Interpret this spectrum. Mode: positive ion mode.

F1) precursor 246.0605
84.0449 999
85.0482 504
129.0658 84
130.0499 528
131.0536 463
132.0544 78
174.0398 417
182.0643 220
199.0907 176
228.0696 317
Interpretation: Tentative composition C9H12NO7+. (p = 0.53). Eluted at 1.1 min.
Peak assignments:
  174.0398 C6H8NO5+
  130.0499 C5H8NO3+
  84.0449 C4H6NO+

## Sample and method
Sample: run type: pooled QC
Data set: MetaboLights MTBLS1550 - GNPS Metabolomics analysis identifies metabolites associated with systemic acquired resistance in Arabidopsis
